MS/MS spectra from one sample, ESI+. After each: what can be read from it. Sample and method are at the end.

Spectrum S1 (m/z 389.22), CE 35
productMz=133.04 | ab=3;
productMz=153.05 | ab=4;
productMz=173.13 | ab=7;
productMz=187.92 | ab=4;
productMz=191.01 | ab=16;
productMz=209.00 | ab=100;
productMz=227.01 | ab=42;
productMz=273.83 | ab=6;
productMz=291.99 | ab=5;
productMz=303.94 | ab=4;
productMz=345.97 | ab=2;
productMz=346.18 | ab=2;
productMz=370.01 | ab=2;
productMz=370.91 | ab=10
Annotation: Tentative composition C19H33O8+. This spectrum alone may not be enough to confirm it. Retention time: 1652 s.

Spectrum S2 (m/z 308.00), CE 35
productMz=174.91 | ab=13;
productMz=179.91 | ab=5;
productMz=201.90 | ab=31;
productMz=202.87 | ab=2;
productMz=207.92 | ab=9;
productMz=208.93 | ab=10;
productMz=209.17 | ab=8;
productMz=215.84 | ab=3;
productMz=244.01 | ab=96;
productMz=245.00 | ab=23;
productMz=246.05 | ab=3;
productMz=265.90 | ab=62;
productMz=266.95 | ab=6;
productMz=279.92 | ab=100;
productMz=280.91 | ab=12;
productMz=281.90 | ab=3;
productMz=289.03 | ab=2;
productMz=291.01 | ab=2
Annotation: Tentative composition C13H8Cl2N3O2+. Possibly formed in the source. Retention time: 760 s.

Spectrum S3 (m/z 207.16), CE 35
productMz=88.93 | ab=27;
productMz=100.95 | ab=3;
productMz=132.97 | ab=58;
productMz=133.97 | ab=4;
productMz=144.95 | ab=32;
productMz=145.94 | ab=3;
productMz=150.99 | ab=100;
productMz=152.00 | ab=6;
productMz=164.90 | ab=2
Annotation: Tentative composition C10H23O4+. This spectrum alone may not be enough to confirm it. Retention time: 148 s.

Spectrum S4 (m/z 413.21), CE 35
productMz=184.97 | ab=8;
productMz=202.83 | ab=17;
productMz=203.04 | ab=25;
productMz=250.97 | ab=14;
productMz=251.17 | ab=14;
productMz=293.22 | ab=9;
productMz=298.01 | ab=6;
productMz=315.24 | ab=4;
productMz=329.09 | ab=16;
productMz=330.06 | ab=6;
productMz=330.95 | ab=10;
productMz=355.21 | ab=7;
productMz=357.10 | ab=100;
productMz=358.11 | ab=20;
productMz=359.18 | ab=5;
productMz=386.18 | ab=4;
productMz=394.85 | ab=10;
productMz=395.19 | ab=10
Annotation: Tentative composition C19H34NaO8+. This spectrum alone may not be enough to confirm it. Retention time: 1773 s.

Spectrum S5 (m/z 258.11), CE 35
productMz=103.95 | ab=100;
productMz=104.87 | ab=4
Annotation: Tentative composition C8H21NO6P+. This spectrum alone may not be enough to confirm it. Retention time: 361 s.

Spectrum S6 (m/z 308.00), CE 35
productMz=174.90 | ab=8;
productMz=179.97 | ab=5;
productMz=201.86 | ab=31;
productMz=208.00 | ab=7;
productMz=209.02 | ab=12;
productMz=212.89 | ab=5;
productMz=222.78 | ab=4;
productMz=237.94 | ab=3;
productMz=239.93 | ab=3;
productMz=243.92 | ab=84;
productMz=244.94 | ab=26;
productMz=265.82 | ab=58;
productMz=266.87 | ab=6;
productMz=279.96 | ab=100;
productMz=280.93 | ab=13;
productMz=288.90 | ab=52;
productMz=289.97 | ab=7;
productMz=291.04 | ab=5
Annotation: Tentative composition C13H8Cl2N3O2+. Possibly formed in the source. Retention time: 451 s.

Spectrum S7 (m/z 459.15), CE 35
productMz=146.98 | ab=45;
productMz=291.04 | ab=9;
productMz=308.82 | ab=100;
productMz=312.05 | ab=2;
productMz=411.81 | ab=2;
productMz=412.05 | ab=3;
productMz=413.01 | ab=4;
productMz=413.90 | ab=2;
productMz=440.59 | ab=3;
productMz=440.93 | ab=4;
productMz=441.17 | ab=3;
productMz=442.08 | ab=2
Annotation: Tentative composition C18H28NaO12+. This spectrum alone may not be enough to confirm it. Retention time: 1549 s.

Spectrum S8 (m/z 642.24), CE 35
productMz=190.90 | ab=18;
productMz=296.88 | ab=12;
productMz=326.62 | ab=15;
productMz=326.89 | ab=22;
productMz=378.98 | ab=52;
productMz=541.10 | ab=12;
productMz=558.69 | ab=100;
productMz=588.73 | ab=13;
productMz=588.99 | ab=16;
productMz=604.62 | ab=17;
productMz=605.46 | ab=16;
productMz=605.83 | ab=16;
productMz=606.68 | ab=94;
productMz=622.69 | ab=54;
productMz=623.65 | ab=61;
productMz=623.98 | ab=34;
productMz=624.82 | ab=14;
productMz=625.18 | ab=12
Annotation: Tentative composition C29H40NO15+. This spectrum alone may not be enough to confirm it. Retention time: 1997 s.

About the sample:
Study organism: Lotus japonicus
Instrument: LTQ-FT (Thermo Fisher Scientific)
This injection: organism: Lotus japonicus; tissue: leaf; ecotype: B-129
Data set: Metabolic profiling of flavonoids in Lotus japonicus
